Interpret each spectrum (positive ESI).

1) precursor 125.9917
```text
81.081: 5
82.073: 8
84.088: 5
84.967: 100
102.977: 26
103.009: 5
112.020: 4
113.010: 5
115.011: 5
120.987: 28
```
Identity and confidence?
Likely inorganic or metal-containing ion. This scan alone may not settle the call. (p = 0.77). Retention 19 s.

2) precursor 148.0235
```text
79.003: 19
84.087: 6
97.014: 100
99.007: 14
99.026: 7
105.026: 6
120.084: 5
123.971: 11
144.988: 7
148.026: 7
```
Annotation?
Candidate ion formulas, none certain: C4H6NO5+ (36% of fragment height). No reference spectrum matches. Retention 23 s.

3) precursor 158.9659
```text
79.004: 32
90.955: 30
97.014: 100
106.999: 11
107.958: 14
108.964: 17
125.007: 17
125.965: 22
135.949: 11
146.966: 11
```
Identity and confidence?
Likely inorganic or metal-containing ion. (p = 0.80). Retention 24 s.

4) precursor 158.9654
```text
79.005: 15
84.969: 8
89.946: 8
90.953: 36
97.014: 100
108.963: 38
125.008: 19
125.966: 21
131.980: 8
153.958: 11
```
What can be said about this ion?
Likely inorganic or metal-containing ion. (p = 0.80). Retention 25 s.

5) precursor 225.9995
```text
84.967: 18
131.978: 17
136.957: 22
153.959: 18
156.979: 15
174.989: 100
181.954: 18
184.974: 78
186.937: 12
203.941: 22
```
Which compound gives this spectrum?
Candidate ion formulas, none certain: C9H8NO2S2+ (35% of fragment height). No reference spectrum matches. Retention 25 s.

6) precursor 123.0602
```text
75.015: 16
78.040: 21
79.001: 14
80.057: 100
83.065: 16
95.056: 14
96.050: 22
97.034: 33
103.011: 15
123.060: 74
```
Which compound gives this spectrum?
Precursor loses HCN to 96.050, CH3NO to 78.040. No confident formula. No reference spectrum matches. Retention 26 s.

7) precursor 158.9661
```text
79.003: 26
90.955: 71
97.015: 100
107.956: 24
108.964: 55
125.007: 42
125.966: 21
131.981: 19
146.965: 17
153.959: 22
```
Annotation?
Likely inorganic or metal-containing ion. (p = 0.80). Retention 27 s.

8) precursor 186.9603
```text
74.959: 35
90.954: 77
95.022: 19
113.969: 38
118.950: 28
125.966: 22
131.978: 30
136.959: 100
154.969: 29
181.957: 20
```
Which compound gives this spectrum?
Likely inorganic or metal-containing ion. (p = 0.80). Retention 27 s.

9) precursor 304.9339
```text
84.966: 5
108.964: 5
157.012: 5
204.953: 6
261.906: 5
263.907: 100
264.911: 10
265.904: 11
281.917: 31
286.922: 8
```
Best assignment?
Likely inorganic or metal-containing ion. This scan alone may not settle the call. (p = 0.78). Retention 28 s.

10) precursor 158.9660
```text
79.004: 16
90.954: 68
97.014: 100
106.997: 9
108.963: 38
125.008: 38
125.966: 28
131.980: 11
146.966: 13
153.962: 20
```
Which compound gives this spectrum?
Likely inorganic or metal-containing ion. (p = 0.80). Retention 29 s.

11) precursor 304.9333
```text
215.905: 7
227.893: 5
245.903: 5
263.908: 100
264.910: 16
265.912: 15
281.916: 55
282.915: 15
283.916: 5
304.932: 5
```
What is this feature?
Likely inorganic or metal-containing ion. This scan alone may not settle the call. (p = 0.78). Retention 29 s.

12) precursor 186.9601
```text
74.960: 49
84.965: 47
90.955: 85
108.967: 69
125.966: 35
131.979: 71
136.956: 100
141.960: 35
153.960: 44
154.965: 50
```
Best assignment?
Likely inorganic or metal-containing ion. This scan alone may not settle the call. (p = 0.78). Retention 30 s.

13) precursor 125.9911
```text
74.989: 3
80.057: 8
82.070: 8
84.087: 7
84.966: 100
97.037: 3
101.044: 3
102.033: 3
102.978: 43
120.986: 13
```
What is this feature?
Likely inorganic or metal-containing ion. (p = 0.80). Retention 30 s.

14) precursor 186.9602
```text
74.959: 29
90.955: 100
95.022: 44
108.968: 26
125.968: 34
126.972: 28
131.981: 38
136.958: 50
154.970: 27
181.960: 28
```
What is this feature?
Likely inorganic or metal-containing ion. This scan alone may not settle the call. (p = 0.78). Retention 31 s.

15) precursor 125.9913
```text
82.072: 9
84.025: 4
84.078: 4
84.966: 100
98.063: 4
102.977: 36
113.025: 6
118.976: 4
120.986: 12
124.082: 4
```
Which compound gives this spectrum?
Likely inorganic or metal-containing ion. (p = 0.80). Retention 31 s.

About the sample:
Acquired on: impact
Study design: Mouse ears were infected intradermally with Leishmania major or left uninfected, and tissue from the lesion center and the surrounding edge was collected 8 weeks later. The study asks how infection changes host tissue metabolite profiles, mainly glycerophosphocholines.
Method: aqueous extract, LC-MS positive
Run type: blank
Title: Leishmania major ear infection Apr 2017
